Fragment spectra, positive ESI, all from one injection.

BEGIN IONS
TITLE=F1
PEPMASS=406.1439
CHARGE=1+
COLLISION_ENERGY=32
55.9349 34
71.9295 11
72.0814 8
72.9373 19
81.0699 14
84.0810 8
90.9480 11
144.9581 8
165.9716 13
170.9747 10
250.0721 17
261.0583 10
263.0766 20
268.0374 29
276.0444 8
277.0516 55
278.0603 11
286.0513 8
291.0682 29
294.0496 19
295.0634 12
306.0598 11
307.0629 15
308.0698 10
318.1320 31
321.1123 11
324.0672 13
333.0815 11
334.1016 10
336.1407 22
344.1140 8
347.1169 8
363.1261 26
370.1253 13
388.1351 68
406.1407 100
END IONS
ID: Fragments with one fitting formula: 84.0810 C5H10N+, 81.0699 C6H9+, 72.0814 C4H10N+. It comes off at 576 s.

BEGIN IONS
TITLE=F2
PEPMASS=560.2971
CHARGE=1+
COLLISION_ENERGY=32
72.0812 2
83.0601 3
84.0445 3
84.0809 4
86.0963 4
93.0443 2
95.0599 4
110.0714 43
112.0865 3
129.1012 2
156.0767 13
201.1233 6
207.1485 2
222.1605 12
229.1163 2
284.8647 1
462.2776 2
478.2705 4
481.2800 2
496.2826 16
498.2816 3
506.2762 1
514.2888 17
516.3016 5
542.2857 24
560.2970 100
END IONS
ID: Neutral losses: H2O to 542.2857, CH2O2 + H2O to 496.2826. Fragments with one fitting formula: 156.0767 C6H10N3O2+, 112.0865 C5H10N3+, 110.0714 C5H8N3+, 95.0599 C5H7N2+, 93.0443 C5H5N2+, 86.0963 C5H12N+, 84.0809 C5H10N+, 84.0445 C4H6NO+, 83.0601 C4H7N2+, 72.0812 C4H10N+. It comes off at 566 s.

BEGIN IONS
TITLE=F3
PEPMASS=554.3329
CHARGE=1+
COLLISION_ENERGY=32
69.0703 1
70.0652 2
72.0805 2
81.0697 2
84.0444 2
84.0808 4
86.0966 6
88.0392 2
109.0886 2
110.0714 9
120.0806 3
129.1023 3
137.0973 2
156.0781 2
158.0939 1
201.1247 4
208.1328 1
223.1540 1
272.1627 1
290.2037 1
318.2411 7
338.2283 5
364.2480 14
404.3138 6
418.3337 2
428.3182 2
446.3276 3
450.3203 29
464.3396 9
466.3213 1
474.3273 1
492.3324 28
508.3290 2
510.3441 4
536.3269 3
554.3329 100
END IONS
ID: Tentative formulas, best first: C30H44N5O5+ (score 0.11, explains 85%). Neutral losses: CO2 to 510.3441. Fragments with one fitting formula: 129.1023 C6H13N2O+, 120.0806 C8H10N+, 110.0714 C5H8N3+, 88.0392 C3H6NO2+, 86.0966 C5H12N+, 84.0808 C5H10N+, 84.0444 C4H6NO+, 81.0697 C6H9+, 72.0805 C4H10N+, 70.0652 C4H8N+. It comes off at 578 s.

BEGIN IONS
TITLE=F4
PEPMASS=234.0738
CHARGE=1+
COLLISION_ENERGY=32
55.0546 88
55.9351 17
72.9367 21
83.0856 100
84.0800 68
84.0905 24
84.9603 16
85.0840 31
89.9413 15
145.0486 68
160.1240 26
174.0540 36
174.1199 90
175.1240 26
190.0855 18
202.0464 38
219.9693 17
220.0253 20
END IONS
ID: Best ion formula, uncertain: C10H13NNaO4+. This scan alone may not settle the call. The spectrum may be mixed. It comes off at 579 s.

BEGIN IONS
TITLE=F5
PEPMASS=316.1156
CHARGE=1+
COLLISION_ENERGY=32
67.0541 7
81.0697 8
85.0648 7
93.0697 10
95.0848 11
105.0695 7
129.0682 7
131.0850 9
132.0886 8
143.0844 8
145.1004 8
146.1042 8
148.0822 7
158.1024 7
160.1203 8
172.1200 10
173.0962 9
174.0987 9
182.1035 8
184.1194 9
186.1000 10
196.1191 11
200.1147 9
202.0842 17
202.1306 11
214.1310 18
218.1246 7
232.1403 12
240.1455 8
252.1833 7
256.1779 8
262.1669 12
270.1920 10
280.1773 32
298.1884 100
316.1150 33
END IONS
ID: Ion formula C15H19NNaO5+; adduct and structure open. This ion alone may not settle the call. The spectrum may be mixed. It comes off at 574 s.

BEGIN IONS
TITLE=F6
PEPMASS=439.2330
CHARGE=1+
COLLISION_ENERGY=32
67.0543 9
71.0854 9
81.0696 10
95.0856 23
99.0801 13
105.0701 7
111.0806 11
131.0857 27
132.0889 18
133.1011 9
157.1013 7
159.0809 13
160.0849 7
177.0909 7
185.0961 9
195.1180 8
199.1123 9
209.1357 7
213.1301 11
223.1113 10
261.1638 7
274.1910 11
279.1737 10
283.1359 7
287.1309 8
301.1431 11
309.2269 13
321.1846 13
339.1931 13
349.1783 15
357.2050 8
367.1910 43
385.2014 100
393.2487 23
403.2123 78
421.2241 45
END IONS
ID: C23H35O8+; most likely C23H34O8 as [M+H]+. No structure assigned. Confidence 0.79. The spectrum may be mixed. It comes off at 569 s.
Assigned peaks: m/z 67.0543 C5H7+; m/z 71.0854 C5H11+; m/z 81.0696 C6H9+; m/z 95.0856 C7H11+; m/z 99.0801 C6H11O+; m/z 105.0701 C8H9+; m/z 111.0806 C7H11O+; m/z 131.0857 C10H11+; m/z 133.1011 C10H13+; m/z 157.1013 C12H13+; m/z 159.0809 C11H11O+; m/z 177.0909 C11H13O2+; m/z 185.0961 C13H13O+; m/z 195.1180 C15H15+; m/z 199.1123 C14H15O+; m/z 223.1113 C16H15O+; m/z 261.1638 C20H21+ (loss of C3H14O8); m/z 279.1737 C20H23O+ (loss of C3H12O7); m/z 321.1846 C22H25O2+ (loss of CH10O6); m/z 367.1910 C23H27O4+ (loss of H8O4); m/z 385.2014 C23H29O5+ (loss of 3 H2O); m/z 403.2123 C23H31O6+ (loss of 2 H2O)

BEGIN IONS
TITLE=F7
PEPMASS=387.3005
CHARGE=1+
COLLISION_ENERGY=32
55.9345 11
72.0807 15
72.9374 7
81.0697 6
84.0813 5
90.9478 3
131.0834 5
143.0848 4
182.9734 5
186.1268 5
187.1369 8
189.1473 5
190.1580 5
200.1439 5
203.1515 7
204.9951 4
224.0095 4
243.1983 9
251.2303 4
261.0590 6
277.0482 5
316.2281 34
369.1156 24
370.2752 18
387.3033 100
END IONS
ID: Best ion formula, uncertain: C24H39N2O2+. It comes off at 574 s.

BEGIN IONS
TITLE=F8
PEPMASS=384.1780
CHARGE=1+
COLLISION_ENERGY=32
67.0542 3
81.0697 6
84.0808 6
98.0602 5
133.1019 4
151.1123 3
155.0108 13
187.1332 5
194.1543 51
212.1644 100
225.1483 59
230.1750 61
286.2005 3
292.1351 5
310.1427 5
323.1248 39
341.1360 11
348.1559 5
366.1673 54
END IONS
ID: Tentative formulas, best first: C20H27NNaO5+ (score 0.58, explains 92%). The first would be C20H27NO5 as [M+Na]+. Assuming C20H27NNaO5+: assigned ions: 366.1673 C20H25NNaO4+, 341.1360 C18H22NaO5+, 323.1248 C18H20NaO4+, 310.1427 C17H21NNaO3+, 230.1750 C12H24NO3+, 225.1483 C13H21O3+, 212.1644 C12H22NO2+, 194.1543 C12H20NO+, 187.1332 C10H19O3+, 98.0602 C5H8NO+, 84.0808 C5H10N+, 81.0697 C6H9+. Neutral losses: H2O to 366.1673. It comes off at 565 s.

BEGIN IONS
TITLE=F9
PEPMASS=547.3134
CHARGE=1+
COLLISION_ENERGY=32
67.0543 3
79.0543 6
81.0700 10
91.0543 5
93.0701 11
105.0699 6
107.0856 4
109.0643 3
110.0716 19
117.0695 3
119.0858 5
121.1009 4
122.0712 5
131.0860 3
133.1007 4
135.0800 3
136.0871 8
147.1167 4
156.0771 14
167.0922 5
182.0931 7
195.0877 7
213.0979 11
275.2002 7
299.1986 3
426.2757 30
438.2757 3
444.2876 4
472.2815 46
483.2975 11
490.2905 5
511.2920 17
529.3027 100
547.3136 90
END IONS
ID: C28H43N4O7+; most likely C28H42N4O7 as [M+H]+. No structure assigned. Confidence 0.83. It comes off at 575 s.
Assigned peaks: m/z 79.0543 C6H7+; m/z 81.0700 C6H9+; m/z 91.0543 C7H7+; m/z 93.0701 C7H9+; m/z 105.0699 C8H9+; m/z 107.0856 C8H11+; m/z 110.0716 C5H8N3+; m/z 119.0858 C9H11+; m/z 122.0712 C6H8N3+; m/z 133.1007 C10H13+; m/z 136.0871 C7H10N3+; m/z 147.1167 C11H15+; m/z 156.0771 C6H10N3O2+; m/z 182.0931 C8H12N3O2+; m/z 195.0877 C8H11N4O2+; m/z 275.2002 C18H27O2+; m/z 426.2757 C25H36N3O3+ (loss of C3H7NO4); m/z 472.2815 C26H38N3O5+ (loss of C2H5NO2); m/z 483.2975 C27H39N4O4+ (loss of CH2O2 + H2O); m/z 490.2905 C26H40N3O6+ (loss of C2H3NO); m/z 511.2920 C28H39N4O5+ (loss of 2 H2O); m/z 529.3027 C28H41N4O6+ (loss of H2O); m/z 547.3136 C28H43N4O7+ precursor

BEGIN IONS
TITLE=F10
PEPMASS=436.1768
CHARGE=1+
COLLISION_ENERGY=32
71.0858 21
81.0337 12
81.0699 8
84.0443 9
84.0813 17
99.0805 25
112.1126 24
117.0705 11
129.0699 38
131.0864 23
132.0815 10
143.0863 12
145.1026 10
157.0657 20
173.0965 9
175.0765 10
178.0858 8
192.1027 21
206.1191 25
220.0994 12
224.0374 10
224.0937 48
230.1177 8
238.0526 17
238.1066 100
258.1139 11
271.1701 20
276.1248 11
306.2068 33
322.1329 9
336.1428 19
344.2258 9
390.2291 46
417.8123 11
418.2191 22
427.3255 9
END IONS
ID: Fragments with one fitting formula: 143.0863 C11H11+, 129.0699 C10H9+, 117.0705 C9H9+, 112.1126 C7H14N+, 99.0805 C6H11O+, 84.0813 C5H10N+, 84.0443 C4H6NO+, 81.0699 C6H9+, 81.0337 C5H5O+, 71.0858 C5H11+. The spectrum may be mixed. It comes off at 569 s.

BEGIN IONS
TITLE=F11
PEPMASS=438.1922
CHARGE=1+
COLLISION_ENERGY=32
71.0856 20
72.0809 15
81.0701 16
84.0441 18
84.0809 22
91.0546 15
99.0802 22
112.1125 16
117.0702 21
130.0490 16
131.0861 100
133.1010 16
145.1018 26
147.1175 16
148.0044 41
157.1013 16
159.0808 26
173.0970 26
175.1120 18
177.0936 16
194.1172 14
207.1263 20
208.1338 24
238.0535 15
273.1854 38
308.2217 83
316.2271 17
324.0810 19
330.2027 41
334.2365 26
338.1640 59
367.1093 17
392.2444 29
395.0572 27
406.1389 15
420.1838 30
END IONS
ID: Tentative formulas, best first: C20H33NNaO6S+ (score 0.28, explains 78%). Fragments with one fitting formula: 157.1013 C12H13+, 147.1175 C11H15+, 145.1018 C11H13+, 133.1010 C10H13+, 131.0861 C10H11+, 117.0702 C9H9+, 112.1125 C7H14N+, 99.0802 C6H11O+, 91.0546 C7H7+, 84.0809 C5H10N+, 84.0441 C4H6NO+, 81.0701 C6H9+, 72.0809 C4H10N+, 71.0856 C5H11+. It comes off at 565 s.

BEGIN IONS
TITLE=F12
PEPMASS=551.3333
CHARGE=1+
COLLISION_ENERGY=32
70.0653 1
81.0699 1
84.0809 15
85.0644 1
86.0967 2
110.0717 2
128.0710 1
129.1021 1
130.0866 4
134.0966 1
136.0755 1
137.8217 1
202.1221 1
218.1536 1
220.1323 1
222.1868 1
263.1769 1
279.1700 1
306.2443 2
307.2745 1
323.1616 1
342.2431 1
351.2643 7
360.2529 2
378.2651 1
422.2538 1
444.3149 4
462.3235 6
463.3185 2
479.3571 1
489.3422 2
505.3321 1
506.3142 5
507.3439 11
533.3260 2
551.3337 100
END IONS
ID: Neutral losses: CO2 to 507.3439. Fragments with one fitting formula: 136.0755 C8H10NO+, 130.0866 C6H12NO2+, 128.0710 C6H10NO2+, 110.0717 C5H8N3+, 86.0967 C5H12N+, 84.0809 C5H10N+. It comes off at 574 s.

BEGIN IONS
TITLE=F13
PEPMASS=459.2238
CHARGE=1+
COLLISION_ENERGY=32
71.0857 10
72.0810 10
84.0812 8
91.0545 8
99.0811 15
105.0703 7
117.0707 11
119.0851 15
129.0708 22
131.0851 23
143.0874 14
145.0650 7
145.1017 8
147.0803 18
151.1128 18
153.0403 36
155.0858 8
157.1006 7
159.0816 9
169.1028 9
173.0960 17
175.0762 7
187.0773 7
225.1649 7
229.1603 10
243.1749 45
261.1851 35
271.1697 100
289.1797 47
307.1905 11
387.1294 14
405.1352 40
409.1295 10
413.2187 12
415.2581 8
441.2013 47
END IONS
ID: Neutral losses: CH2O2 to 413.2187. Fragments with one fitting formula: 155.0858 C12H11+, 145.1017 C11H13+, 131.0851 C10H11+, 105.0703 C8H9+, 99.0811 C6H11O+, 91.0545 C7H7+, 84.0812 C5H10N+, 72.0810 C4H10N+, 71.0857 C5H11+. It comes off at 566 s.

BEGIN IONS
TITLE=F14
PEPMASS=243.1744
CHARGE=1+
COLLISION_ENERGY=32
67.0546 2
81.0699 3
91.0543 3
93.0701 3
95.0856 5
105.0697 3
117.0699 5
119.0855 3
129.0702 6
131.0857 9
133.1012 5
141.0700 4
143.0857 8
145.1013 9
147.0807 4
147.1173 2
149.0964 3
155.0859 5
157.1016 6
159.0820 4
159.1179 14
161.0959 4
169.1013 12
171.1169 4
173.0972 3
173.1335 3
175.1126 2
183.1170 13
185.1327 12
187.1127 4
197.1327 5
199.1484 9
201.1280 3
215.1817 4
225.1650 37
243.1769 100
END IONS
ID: Neutral losses: H2O to 225.1650, C2H6O to 197.1327, C4H8 to 187.1127. Fragments with one fitting formula: 171.1169 C13H15+, 169.1013 C13H13+, 157.1016 C12H13+, 155.0859 C12H11+, 149.0964 C10H13O+, 147.1173 C11H15+, 145.1013 C11H13+, 143.0857 C11H11+, 141.0700 C11H9+, 133.1012 C10H13+, 131.0857 C10H11+, 129.0702 C10H9+, 119.0855 C9H11+, 117.0699 C9H9+, 105.0697 C8H9+, 95.0856 C7H11+, 93.0701 C7H9+, 91.0543 C7H7+, 81.0699 C6H9+, 67.0546 C5H7+. It comes off at 572 s.

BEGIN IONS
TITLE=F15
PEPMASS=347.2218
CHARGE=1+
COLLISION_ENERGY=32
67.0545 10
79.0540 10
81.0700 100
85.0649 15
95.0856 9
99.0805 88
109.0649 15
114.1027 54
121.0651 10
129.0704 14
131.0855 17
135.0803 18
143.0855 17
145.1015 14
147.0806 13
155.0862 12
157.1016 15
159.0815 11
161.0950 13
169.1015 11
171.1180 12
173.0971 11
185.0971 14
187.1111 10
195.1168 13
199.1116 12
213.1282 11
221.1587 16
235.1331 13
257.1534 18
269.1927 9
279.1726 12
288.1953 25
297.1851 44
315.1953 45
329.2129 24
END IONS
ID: Neutral losses: CH4O to 315.1953. Fragments with one fitting formula: 169.1015 C13H13+, 157.1016 C12H13+, 155.0862 C12H11+, 145.1015 C11H13+, 143.0855 C11H11+, 135.0803 C9H11O+, 131.0855 C10H11+, 129.0704 C10H9+, 121.0651 C8H9O+, 114.1027 C5H12N3+, 109.0649 C7H9O+, 99.0805 C6H11O+, 95.0856 C7H11+, 85.0649 C5H9O+, 81.0700 C6H9+, 79.0540 C6H7+, 67.0545 C5H7+. It comes off at 572 s.

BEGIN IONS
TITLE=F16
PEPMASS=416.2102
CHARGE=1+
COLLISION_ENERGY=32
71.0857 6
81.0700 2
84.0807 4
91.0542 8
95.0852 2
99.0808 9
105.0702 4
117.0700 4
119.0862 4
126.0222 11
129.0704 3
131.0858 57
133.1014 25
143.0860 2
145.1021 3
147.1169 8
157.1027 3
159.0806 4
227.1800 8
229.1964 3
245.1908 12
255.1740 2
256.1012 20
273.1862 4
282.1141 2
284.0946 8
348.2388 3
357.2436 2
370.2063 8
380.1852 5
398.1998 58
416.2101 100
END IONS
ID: Best ion formula, uncertain: C20H34NO6S+. Confidence 0.63. It comes off at 565 s.
Assigned peaks: m/z 71.0857 C5H11+; m/z 81.0700 C6H9+; m/z 84.0807 C5H10N+; m/z 91.0542 C7H7+; m/z 99.0808 C6H11O+; m/z 105.0702 C8H9+; m/z 117.0700 C9H9+; m/z 119.0862 C9H11+; m/z 126.0222 C2H8NO3S+; m/z 129.0704 C10H9+; m/z 131.0858 C10H11+; m/z 133.1014 C10H13+; m/z 145.1021 C11H13+; m/z 147.1169 C11H15+; m/z 159.0806 C11H11O+; m/z 227.1800 C17H23+ (loss of C3H11NO6S); m/z 245.1908 C17H25O+ (loss of C3H9NO5S); m/z 256.1012 C12H18NO3S+ (loss of C8H16O3); m/z 284.0946 C13H18NO4S+ (loss of C7H16O2); m/z 370.2063 C19H32NO4S+ (loss of CH2O2); m/z 398.1998 C20H32NO5S+ (loss of H2O); m/z 416.2101 C20H34NO6S+ precursor

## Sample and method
Organism or sample type: Homo sapiens
Acquired on: Thermo Q Exactive HF-X Orbitrap
Birth outcome: Live birth
Material: seminal plasma
Clinical group: low semen quality
Run details: chromatography: Reversed phase; Acquity UPLC HSS T3 C18 (100 x 2.1mm, 1.8um); seminal quality: LSQ
Dataset: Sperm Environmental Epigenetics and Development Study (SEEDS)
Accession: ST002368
